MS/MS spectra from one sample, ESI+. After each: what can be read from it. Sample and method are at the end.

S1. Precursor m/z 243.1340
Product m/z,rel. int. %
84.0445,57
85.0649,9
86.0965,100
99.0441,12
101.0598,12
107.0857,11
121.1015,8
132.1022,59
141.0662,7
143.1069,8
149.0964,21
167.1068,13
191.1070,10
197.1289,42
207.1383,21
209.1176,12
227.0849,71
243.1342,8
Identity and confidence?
C11H19N2O4+; most likely C11H18N2O4 as [M+H]+. No structure assigned. Retention 2.4 min.
Assigned peaks: 243.1342 C11H19N2O4+ (precursor); 197.1289 C10H17N2O2+ loss of CH2O2; 167.1068 C10H15O2+ loss of CH4N2O2; 149.0964 C10H13O+ loss of CH6N2O3; 143.1069 C8H15O2+; 141.0662 C6H9N2O2+; 132.1022 C6H14NO2+; 121.1015 C9H13+; 107.0857 C8H11+; 101.0598 C5H9O2+; 99.0441 C5H7O2+; 86.0965 C5H12N+; 85.0649 C5H9O+; 84.0445 C4H6NO+
Chance of each structure for C11H18N2O4 [M+H]+: Pyroglutamylleucine, CC(C)CC(NC(=O)C1CCC(=O)N1)C(=O)O 13%; CC(C)CC1NC(=O)C(CCC(=O)O)NC1=O 3%; other 84%

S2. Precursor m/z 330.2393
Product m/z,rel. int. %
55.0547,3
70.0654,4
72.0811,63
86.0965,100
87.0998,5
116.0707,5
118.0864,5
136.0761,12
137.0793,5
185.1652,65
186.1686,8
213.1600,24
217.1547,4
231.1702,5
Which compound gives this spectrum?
C16H32N3O4+; most likely C16H31N3O4 as [M+H]+. No structure assigned. Retention 2.4 min.
Assigned peaks: 231.1702 C11H23N2O3+ loss of C5H9NO; 217.1547 C10H21N2O3+; 213.1600 C11H21N2O2+; 185.1652 C10H21N2O+; 136.0761 C8H10NO+; 118.0864 C5H12NO2+; 116.0707 C5H10NO2+; 86.0965 C5H12N+; 72.0811 C4H10N+
Chance of each structure for C16H31N3O4 [M+H]+: Leu-Val-Val, CC(C)CC(N)C(=O)NC(C(=O)NC(C(=O)O)C(C)C)C(C)C 11%; Ile-Val-Val, CCC(C)C(N)C(=O)NC(C(=O)NC(C(=O)O)C(C)C)C(C)C 5%; Val-Ile-Val, CCC(C)C(NC(=O)C(N)C(C)C)C(=O)NC(C(=O)O)C(C)C 5%; Val-Leu-Val, CC(C)CC(NC(=O)C(N)C(C)C)C(=O)NC(C(=O)O)C(C)C 3%; other 76%

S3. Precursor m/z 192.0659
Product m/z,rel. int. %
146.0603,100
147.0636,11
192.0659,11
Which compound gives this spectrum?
Tentatively 5-hydroxyindole-3-acetic acid, O=C(O)Cc1c[nH]c2ccc(O)cc12 (C10H9NO3, [M+H]+). Likely class: Indoles and derivatives. Retention 2.4 min.
Assigned peaks: 192.0659 C10H10NO3+ (precursor); 146.0603 C9H8NO+ loss of CH2O2
Chance of each structure for C10H9NO3 [M+H]+: 5-hydroxyindole-3-acetic acid, O=C(O)Cc1c[nH]c2ccc(O)cc12 56%; (2-oxo-2,3-dihydro-1H-indol-3-yl)acetic acid, O=C(O)CC1C(O)=Nc2ccccc21 7%; other 37%

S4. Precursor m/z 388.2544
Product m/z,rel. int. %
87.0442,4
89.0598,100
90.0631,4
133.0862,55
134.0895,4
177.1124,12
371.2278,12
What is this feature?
[M+NH4]+ of C16H34O9, probably Octaethylene glycol, OCCOCCOCCOCCOCCOCCOCCOCCO. Likely class: Organooxygen compounds. Retention 2.4 min.
Assigned peaks: 371.2278 C16H35O9+ loss of NH3; 177.1124 C8H17O4+ (*CCOCCOCCOCCO); 133.0862 C6H13O3+ (*CCOCCOCCO); 89.0598 C4H9O2+ (*CCOCCO)
Chance of each structure for C16H34O9 [M+NH4]+: Octaethylene glycol, OCCOCCOCCOCCOCCOCCOCCOCCO 90%; other 10%

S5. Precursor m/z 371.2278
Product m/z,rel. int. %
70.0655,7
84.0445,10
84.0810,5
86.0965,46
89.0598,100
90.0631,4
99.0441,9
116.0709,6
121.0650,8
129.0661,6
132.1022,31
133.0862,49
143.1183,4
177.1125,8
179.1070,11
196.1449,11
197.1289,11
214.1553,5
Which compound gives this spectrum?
By mass alone: 133.0862 C6H13O3+, 132.1022 C6H14NO2+, 129.0661 C5H9N2O2+, 121.0650 C8H9O+, 116.0709 C5H10NO2+, 99.0441 C5H7O2+, 89.0598 C4H9O2+, 86.0965 C5H12N+, 84.0810 C5H10N+, 84.0445 C4H6NO+, 70.0655 C4H8N+. No formula scored well. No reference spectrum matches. Retention 2.4 min.

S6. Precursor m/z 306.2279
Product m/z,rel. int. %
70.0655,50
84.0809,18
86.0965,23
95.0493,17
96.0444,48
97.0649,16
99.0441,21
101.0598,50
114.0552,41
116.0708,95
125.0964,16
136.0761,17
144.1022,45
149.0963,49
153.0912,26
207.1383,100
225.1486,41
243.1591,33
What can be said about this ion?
Tentative composition C15H32NO5+. This scan alone may not settle the call. Retention 2.4 min.
Assigned peaks: 243.1591 C13H23O4+ loss of C2H9NO; 225.1486 C13H21O3+ loss of C2H11NO2; 207.1383 C13H19O2+ loss of C2H13NO3; 153.0912 C9H13O2+; 149.0963 C10H13O+; 144.1022 C7H14NO2+; 136.0761 C8H10NO+; 125.0964 C8H13O+; 116.0708 C5H10NO2+; 114.0552 C5H8NO2+; 101.0598 C5H9O2+; 99.0441 C5H7O2+; 97.0649 C6H9O+; 96.0444 C5H6NO+; 95.0493 C6H7O+; 86.0965 C5H12N+; 84.0809 C5H10N+; 70.0655 C4H8N+

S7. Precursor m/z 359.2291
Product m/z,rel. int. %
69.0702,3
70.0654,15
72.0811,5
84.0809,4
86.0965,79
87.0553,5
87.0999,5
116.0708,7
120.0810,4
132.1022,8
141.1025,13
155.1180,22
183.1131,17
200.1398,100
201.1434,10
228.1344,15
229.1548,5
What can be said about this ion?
Tentatively Asn-Leu-Ile, CCC(C)C(NC(=O)C(CC(C)C)NC(=O)C(N)CC(N)=O)C(=O)O or a related isomer (C16H30N4O5, [M+H]+). Likely class: Polypeptides. Retention 2.4 min.
Assigned peaks: 229.1548 C11H21N2O3+; 228.1344 C10H18N3O3+; 200.1398 C9H18N3O2+; 183.1131 C9H15N2O2+; 155.1180 C8H15N2O+; 141.1025 C7H13N2O+; 132.1022 C6H14NO2+; 116.0708 C5H10NO2+; 87.0553 C3H7N2O+; 86.0965 C5H12N+; 84.0809 C5H10N+; 72.0811 C4H10N+; 70.0654 C4H8N+

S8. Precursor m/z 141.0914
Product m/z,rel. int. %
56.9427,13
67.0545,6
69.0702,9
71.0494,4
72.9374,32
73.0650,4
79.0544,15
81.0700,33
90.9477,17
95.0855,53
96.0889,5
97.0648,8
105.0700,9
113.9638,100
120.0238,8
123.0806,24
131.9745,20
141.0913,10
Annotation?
The ion is C8H13O2+. Some main peaks are unassigned, so the spectrum may be mixed. Retention 2.5 min.

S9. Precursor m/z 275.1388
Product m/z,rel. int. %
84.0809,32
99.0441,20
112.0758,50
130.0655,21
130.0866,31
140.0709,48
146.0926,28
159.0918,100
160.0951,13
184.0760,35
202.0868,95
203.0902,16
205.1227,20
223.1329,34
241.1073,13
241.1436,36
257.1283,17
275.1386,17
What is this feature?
Mass differences fit H2O to 257.1283, C3H9NO2 to 184.0760. Candidate ion formulas, none certain: C15H19N2O3+, score 0.89. The first would be C15H18N2O3 as [M+H]+. Assuming C15H19N2O3+: fragments: 257.1283 C15H17N2O2+, 205.1227 C13H17O2+, 202.0868 C12H12NO2+, 184.0760 C12H10NO+, 159.0918 C10H11N2+, 140.0709 C7H10NO2+, 130.0866 C6H12NO2+, 130.0655 C9H8N+, 112.0758 C6H10NO+, 99.0441 C5H7O2+, 84.0809 C5H10N+. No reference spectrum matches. Retention 2.5 min.

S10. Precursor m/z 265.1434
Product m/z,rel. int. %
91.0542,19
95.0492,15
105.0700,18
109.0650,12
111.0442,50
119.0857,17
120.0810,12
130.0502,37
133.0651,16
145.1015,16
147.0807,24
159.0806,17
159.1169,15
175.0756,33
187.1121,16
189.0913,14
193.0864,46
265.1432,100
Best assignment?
Mass differences fit C6H10O4 to 119.0857. By mass alone: 159.1169 C12H15+, 145.1015 C11H13+, 120.0810 C8H10N+, 119.0857 C9H11+, 111.0442 C6H7O2+, 109.0650 C7H9O+, 105.0700 C8H9+, 95.0492 C6H7O+, 91.0542 C7H7+. No formula scored well. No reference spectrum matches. Retention 2.5 min.

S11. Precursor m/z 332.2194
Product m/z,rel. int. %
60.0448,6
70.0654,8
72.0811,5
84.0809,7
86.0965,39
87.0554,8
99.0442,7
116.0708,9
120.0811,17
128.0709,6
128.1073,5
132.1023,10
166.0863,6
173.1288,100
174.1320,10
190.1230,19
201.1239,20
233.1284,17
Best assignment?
Tentatively Ser-Ile-Leu, CCC(C)C(NC(=O)C(N)CO)C(=O)NC(CC(C)C)C(=O)O or a related isomer (C15H29N3O5, [M+H]+). Likely class: Carboxylic acids and derivatives. Retention 2.5 min.
Assigned peaks: 233.1284 C13H17N2O2+ loss of C2H13NO3; 201.1239 C9H17N2O3+; 190.1230 C12H16NO+; 173.1288 C8H17N2O2+; 166.0863 C9H12NO2+; 132.1023 C6H14NO2+; 128.1073 C7H14NO+; 128.0709 C6H10NO2+; 120.0811 C8H10N+; 116.0708 C5H10NO2+; 99.0442 C5H7O2+; 87.0554 C3H7N2O+; 86.0965 C5H12N+; 84.0809 C5H10N+; 72.0811 C4H10N+; 70.0654 C4H8N+; 60.0448 C2H6NO+

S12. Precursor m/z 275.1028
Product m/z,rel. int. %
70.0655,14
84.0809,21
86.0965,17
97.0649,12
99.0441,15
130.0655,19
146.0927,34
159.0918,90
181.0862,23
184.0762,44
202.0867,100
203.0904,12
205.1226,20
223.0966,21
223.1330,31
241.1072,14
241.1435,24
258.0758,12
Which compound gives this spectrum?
Mass differences fit NH3 to 258.0758. Candidate ion formulas, none certain: C14H15N2O4+, score 0.83. The first would be C14H14N2O4 as [M+H]+. Assuming C14H15N2O4+: assigned ions: 258.0758 C14H12NO4+, 202.0867 C12H12NO2+, 184.0762 C12H10NO+, 181.0862 C10H13O3+, 159.0918 C10H11N2+, 130.0655 C9H8N+, 99.0441 C5H7O2+, 97.0649 C6H9O+, 84.0809 C5H10N+, 70.0655 C4H8N+. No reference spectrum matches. Retention 2.5 min.

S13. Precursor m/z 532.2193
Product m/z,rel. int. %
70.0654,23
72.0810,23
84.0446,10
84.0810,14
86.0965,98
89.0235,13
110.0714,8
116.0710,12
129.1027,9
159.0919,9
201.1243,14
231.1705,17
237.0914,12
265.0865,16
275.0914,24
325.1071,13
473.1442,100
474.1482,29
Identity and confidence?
Tentative composition C27H34NO10+. This scan alone may not settle the call. Retention 2.5 min.
Assigned peaks: 473.1442 C24H25O10+ loss of C3H9N; 325.1071 C19H17O5+; 275.0914 C15H15O5+; 265.0865 C17H13O3+; 237.0914 C16H13O2+; 116.0710 C5H10NO2+; 89.0235 C3H5O3+; 86.0965 C5H12N+; 84.0810 C5H10N+; 84.0446 C4H6NO+; 72.0810 C4H10N+; 70.0654 C4H8N+

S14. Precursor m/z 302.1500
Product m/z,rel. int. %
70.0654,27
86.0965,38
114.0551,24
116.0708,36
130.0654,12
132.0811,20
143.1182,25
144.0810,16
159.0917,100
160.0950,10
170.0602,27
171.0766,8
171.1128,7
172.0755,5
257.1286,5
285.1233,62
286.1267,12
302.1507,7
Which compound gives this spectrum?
[M+H]+ of C16H19N3O3; probably trp-pro, NC(Cc1c[nH]c2ccccc12)C(=O)N1CCCC1C(=O)O or a near isomer. Retention 2.5 min.
Assigned peaks: 302.1507 C16H20N3O3+ (precursor); 285.1233 C16H17N2O3+ loss of NH3; 257.1286 C15H17N2O2+ loss of CH3NO; 172.0755 C11H10NO+; 171.1128 C8H15N2O2+; 171.0766 C7H11N2O3+; 170.0602 C11H8NO+; 159.0917 C10H11N2+; 144.0810 C10H10N+; 143.1182 C7H15N2O+; 132.0811 C9H10N+; 130.0654 C9H8N+; 116.0708 C5H10NO2+; 114.0551 C5H8NO2+; 86.0965 C5H12N+; 70.0654 C4H8N+
Chance of each structure for C16H19N3O3 [M+H]+: trp-pro, NC(Cc1c[nH]c2ccccc12)C(=O)N1CCCC1C(=O)O 80%; other 20%

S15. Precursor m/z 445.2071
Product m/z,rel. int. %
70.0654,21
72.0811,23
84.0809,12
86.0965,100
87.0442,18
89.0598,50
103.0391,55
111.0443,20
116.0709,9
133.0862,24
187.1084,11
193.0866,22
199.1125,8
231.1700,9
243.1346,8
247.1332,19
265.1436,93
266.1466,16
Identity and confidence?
Mass differences fit C6H12O6 to 265.1436. By mass alone: 133.0862 C6H13O3+, 116.0709 C5H10NO2+, 111.0443 C6H7O2+, 103.0391 C4H7O3+, 89.0598 C4H9O2+, 87.0442 C4H7O2+, 86.0965 C5H12N+, 84.0809 C5H10N+, 72.0811 C4H10N+, 70.0654 C4H8N+. No formula scored well. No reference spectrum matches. Retention 2.5 min.

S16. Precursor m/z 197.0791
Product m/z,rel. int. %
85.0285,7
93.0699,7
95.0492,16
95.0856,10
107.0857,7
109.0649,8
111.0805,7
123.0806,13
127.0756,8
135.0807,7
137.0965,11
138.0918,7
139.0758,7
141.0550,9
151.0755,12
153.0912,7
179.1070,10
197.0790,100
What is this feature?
By mass alone: 141.0550 C7H9O3+, 127.0756 C7H11O2+, 123.0806 C8H11O+, 111.0805 C7H11O+, 109.0649 C7H9O+, 107.0857 C8H11+, 95.0856 C7H11+, 95.0492 C6H7O+, 93.0699 C7H9+, 85.0285 C4H5O2+. No formula scored well. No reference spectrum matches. Retention 2.5 min.

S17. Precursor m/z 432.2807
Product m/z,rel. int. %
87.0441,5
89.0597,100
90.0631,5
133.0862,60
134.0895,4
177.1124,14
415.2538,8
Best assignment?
[M+NH4]+ of C18H38O10, probably Nonaethylene glycol, OCCOCCOCCOCCOCCOCCOCCOCCOCCO. Likely class: Organooxygen compounds. Retention 2.5 min.
Assigned peaks: 415.2538 C18H39O10+ loss of NH3; 177.1124 C8H17O4+ (*CCOCCOCCOCCO); 133.0862 C6H13O3+ (*CCOCCOCCO); 89.0597 C4H9O2+ (*CCOCCO); 87.0441 C4H7O2+
Chance of each structure for C18H38O10 [M+NH4]+: Nonaethylene glycol, OCCOCCOCCOCCOCCOCCOCCOCCOCCO 88%; other 12%

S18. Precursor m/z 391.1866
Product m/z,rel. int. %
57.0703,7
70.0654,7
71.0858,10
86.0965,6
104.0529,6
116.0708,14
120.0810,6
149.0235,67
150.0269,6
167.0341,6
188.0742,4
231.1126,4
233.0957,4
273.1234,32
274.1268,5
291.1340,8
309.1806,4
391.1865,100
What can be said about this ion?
Candidate ion formulas, none certain: C20H27N2O6+, score 0.64. Assuming C20H27N2O6+: fragment formulas: 309.1806 C16H25N2O4+, 291.1340 C15H19N2O4+, 273.1234 C15H17N2O3+, 233.0957 C17H13O+, 231.1126 C13H15N2O2+, 167.0341 C8H7O4+, 149.0235 C8H5O3+, 120.0810 C8H10N+, 116.0708 C5H10NO2+, 86.0965 C5H12N+, 71.0858 C5H11+, 70.0654 C4H8N+, 57.0703 C4H9+. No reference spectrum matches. Retention 2.5 min.

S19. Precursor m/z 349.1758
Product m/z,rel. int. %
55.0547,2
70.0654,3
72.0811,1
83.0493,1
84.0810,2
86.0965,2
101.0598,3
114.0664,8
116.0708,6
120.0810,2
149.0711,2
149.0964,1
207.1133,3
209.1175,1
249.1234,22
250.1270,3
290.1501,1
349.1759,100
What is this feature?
Tentative composition C18H25N2O5+. This scan alone may not settle the call. Retention 2.5 min.
Assigned peaks: 349.1759 C18H25N2O5+ (precursor); 249.1234 C13H17N2O3+; 209.1175 C12H17O3+; 207.1133 C11H15N2O2+; 149.0964 C10H13O+; 149.0711 C8H9N2O+; 120.0810 C8H10N+; 116.0708 C5H10NO2+; 101.0598 C5H9O2+; 86.0965 C5H12N+; 84.0810 C5H10N+; 83.0493 C5H7O+; 72.0811 C4H10N+; 70.0654 C4H8N+; 55.0547 C4H7+

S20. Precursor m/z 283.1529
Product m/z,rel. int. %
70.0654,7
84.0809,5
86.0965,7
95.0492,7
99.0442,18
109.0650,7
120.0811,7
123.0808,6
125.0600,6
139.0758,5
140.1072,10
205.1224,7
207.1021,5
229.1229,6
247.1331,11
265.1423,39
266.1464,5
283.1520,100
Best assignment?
Mass differences fit H2O to 265.1423, 2 H2O to 247.1331. By mass alone: 140.1072 C8H14NO+, 139.0758 C8H11O2+, 125.0600 C7H9O2+, 123.0808 C8H11O+, 120.0811 C8H10N+, 109.0650 C7H9O+, 99.0442 C5H7O2+, 95.0492 C6H7O+, 86.0965 C5H12N+, 84.0809 C5H10N+, 70.0654 C4H8N+. No formula scored well. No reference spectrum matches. Retention 2.5 min.

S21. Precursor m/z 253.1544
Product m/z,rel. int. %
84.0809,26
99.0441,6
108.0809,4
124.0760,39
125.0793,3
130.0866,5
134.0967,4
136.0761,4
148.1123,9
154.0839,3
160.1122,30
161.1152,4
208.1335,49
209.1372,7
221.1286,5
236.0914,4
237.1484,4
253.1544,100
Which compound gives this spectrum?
Tentative composition C13H21N2O3+. Retention 2.5 min.
Assigned peaks: 253.1544 C13H21N2O3+ (precursor); 221.1286 C12H17N2O2+ loss of CH4O; 208.1335 C12H18NO2+ loss of CH3NO; 160.1122 C11H14N+ loss of C2H7NO3; 148.1123 C10H14N+; 136.0761 C8H10NO+; 134.0967 C9H12N+; 130.0866 C6H12NO2+; 124.0760 C7H10NO+; 108.0809 C7H10N+; 99.0441 C5H7O2+; 84.0809 C5H10N+

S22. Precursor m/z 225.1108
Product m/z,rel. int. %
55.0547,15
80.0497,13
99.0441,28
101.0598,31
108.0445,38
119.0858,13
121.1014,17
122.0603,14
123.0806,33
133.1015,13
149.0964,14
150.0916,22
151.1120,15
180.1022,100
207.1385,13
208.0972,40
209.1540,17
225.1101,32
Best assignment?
By mass alone: 151.1120 C10H15O+, 150.0916 C9H12NO+, 149.0964 C10H13O+, 133.1015 C10H13+, 123.0806 C8H11O+, 121.1014 C9H13+, 119.0858 C9H11+, 101.0598 C5H9O2+, 99.0441 C5H7O2+, 80.0497 C5H6N+, 55.0547 C4H7+. No formula scored well. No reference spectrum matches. Retention 2.6 min.

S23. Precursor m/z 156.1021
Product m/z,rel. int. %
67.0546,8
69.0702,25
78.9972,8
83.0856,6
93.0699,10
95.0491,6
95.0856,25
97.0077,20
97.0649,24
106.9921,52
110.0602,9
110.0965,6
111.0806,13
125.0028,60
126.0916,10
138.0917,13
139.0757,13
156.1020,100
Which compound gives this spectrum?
C8H14NO2+; most likely C8H13NO2 as [M+H]+. No structure assigned. Retention 2.6 min.
Assigned peaks: 156.1020 C8H14NO2+ (precursor); 139.0757 C8H11O2+ loss of NH3; 138.0917 C8H12NO+ loss of H2O; 126.0916 C7H12NO+ loss of CH2O; 111.0806 C7H11O+ loss of CH3NO; 110.0965 C7H12N+ loss of CH2O2; 110.0602 C6H8NO+ loss of C2H6O; 97.0649 C6H9O+ loss of C2H5NO; 95.0856 C7H11+ loss of CH3NO2; 95.0491 C6H7O+ loss of C2H7NO; 93.0699 C7H9+ loss of CH5NO2; 83.0856 C6H11+ loss of C2H3NO2; 69.0702 C5H9+ loss of C3H5NO2; 67.0546 C5H7+ loss of C3H7NO2

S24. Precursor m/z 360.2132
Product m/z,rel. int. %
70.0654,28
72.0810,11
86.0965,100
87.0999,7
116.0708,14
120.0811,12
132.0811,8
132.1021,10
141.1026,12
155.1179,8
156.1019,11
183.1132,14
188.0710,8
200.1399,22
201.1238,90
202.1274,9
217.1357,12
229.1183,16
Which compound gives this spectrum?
Tentatively Leu-Asp-Ile, CCC(C)C(NC(=O)C(CC(=O)O)NC(=O)C(N)CC(C)C)C(=O)O or a related isomer (C16H29N3O6, [M+H]+). Retention 2.6 min.
Assigned peaks: 229.1183 C10H17N2O4+; 201.1238 C9H17N2O3+; 200.1399 C9H18N3O2+; 188.0710 C11H10NO2+; 183.1132 C9H15N2O2+; 156.1019 C8H14NO2+; 155.1179 C8H15N2O+; 141.1026 C7H13N2O+; 132.1021 C6H14NO2+; 132.0811 C9H10N+; 120.0811 C8H10N+; 116.0708 C5H10NO2+; 86.0965 C5H12N+; 72.0810 C4H10N+; 70.0654 C4H8N+
Chance of each structure for C16H29N3O6 [M+H]+: Ile-Asp-Ile, CCC(C)C(N)C(=O)NC(CC(=O)O)C(=O)NC(C(=O)O)C(C)CC 13%; Leu-Asp-Ile, CCC(C)C(NC(=O)C(CC(=O)O)NC(=O)C(N)CC(C)C)C(=O)O 8%; Ile-Asp-Leu, CCC(C)C(N)C(=O)NC(CC(=O)O)C(=O)NC(CC(C)C)C(=O)O 6%; Leu-Asp-Leu, CC(C)CC(N)C(=O)NC(CC(=O)O)C(=O)NC(CC(C)C)C(=O)O 6%; other 67%

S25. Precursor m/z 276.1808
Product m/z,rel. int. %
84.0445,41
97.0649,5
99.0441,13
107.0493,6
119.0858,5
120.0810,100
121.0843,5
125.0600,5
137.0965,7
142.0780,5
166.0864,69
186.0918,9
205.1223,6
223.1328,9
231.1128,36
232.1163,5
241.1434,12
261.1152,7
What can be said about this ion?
Tentative composition C13H26NO5+. Another ion of the same compound would help confirm this. Retention 2.6 min.
Assigned peaks: 241.1434 C13H21O4+ loss of H2O + NH3; 223.1328 C13H19O3+ loss of 2 H2O + NH3; 205.1223 C13H17O2+ loss of H9NO3; 137.0965 C9H13O+; 125.0600 C7H9O2+; 120.0810 C8H10N+; 119.0858 C9H11+; 107.0493 C7H7O+; 99.0441 C5H7O2+; 97.0649 C6H9O+; 84.0445 C4H6NO+
